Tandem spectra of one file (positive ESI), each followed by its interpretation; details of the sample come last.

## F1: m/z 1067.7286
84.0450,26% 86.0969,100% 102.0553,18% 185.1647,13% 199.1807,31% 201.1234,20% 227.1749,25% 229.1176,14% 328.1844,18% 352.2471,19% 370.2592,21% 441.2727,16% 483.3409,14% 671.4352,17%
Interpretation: C54H99N8O13+; most likely C54H95N7O13 as [M+NH4]+. No structure assigned. Class: Peptidomimetics. Eluted at 6.3 min.
Possible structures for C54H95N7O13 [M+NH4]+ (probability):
- 0.10 Surfactin D, CC(C)CCCCCCCCCCC1CC(=O)NC(CCC(=O)O)C(=O)NC(CC(C)C)C(=O)NC(CC(C)C)C(=O)NC(C(C)C)C(=O)NC(CC(=O)O)C(=O)NC(CC(C)C)C(=O)NC(CC(C)C)C(=O)O1
- 0.90 not listed

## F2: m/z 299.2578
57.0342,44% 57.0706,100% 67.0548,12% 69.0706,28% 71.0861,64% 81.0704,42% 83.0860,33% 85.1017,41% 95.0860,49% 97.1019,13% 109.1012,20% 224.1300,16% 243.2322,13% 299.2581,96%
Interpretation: Fragments: 95.0860 C7H11+, 85.1017 C6H13+, 81.0704 C6H9+, 71.0861 C5H11+, 57.0706 C4H9+, 57.0342 C3H5O+. Probably MG 15:0, C18H36O4, as [M+H-H2O]+. Eluted at 6.8 min.

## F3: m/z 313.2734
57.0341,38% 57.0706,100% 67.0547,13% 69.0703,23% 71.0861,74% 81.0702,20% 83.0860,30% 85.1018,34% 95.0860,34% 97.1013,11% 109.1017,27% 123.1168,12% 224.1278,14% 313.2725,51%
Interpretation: Peaks explained: 71.0861 C5H11+, 57.0706 C4H9+, 57.0341 C3H5O+. Probably MG 16:0, C19H38O4, as [M+H-H2O]+. Eluted at 6.9 min.

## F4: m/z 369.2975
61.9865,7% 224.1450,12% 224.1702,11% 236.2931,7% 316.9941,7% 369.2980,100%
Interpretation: Composition C20H42NaO4+; not identified further. This ion alone may not settle the call. Eluted at 6.2 min.

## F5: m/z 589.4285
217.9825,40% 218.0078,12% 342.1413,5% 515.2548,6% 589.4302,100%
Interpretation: Composition C30H62NaO9+; not identified further. This ion alone may not settle the call. Eluted at 6.1 min.

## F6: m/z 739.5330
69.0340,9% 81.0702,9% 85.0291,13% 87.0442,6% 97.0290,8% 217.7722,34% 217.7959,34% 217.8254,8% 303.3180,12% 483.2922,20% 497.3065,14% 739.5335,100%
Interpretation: Low-mass fragments fit 97.0290 C5H5O2+, 87.0442 C4H7O2+, 81.0702 C6H9+, 69.0340 C4H5O+. Eluted at 7.5 min.

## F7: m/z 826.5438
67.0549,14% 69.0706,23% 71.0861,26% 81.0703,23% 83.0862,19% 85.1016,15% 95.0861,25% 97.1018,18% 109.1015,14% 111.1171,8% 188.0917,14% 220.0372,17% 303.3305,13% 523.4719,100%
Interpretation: Tentatively CCCCCCCCCCCCCC(=O)OCC(COP(=O)(O)OCC(COC(=O)CCO)OC(=O)CCC)OC(=O)CCCCCCCCCCCCC or a related isomer (C41H77O13P, [M+NH4]+). This scan alone may not settle the call. Eluted at 7.1 min.

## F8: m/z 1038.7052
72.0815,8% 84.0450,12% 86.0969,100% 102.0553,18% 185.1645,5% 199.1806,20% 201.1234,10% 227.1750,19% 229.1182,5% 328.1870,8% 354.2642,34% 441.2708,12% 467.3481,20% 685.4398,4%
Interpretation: Fragments: 467.3481 C26H47N2O5+, 354.2642 C20H36NO4+, 227.1750 C12H23N2O2+, 199.1806 C11H23N2O+, 102.0553 C4H8NO2+, 86.0969 C5H12N+. Tentatively CC(C)CCCCCCCCCCCC(=O)NC(CCC(=O)O)C(=O)NC(CC(C)C)C(=O)NC(CC(C)C)C(=O)NC(C(=O)NC(CC(=O)O)C(=O)NC(CC(C)C)C(=O)NC(CC(C)C)C(=O)O)C(C)C or a related isomer (C53H95N7O13, [M+H]+). Class: Carboxylic acids and derivatives. Eluted at 6.2 min.
Possible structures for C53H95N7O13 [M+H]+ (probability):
- 0.24 CC(C)CCCCCCCCCCCC(=O)NC(CCC(=O)O)C(=O)NC(CC(C)C)C(=O)NC(CC(C)C)C(=O)NC(C(=O)NC(CC(=O)O)C(=O)NC(CC(C)C)C(=O)NC(CC(C)C)C(=O)O)C(C)C
- 0.03 CCCCCCCCCCCCCCC(=O)NC(CCC(=O)O)C(=O)NC(CC(C)C)C(=O)NC(CC(C)C)C(=O)NC(C(=O)NC(CC(=O)O)C(=O)NC(CC(C)C)C(=O)NC(CC(C)C)C(=O)O)C(C)C (in silico)
- 0.73 not listed

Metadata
Organisms in the study include: Botrytis cinerea, Bacillus subtilis
Instrument: Q Exactive HF
Preparation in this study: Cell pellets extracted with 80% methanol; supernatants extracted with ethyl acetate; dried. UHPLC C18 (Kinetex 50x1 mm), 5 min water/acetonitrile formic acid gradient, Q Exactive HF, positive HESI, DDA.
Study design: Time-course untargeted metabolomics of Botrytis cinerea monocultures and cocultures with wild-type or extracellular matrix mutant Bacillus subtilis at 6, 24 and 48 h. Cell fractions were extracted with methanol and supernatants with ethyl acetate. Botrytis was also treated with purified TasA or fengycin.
Sample metadata: method: C18 LC-MS positive mode, Q Exactive HF, DDA
Title: Botrytis-Bacillus - Interaction
Accession: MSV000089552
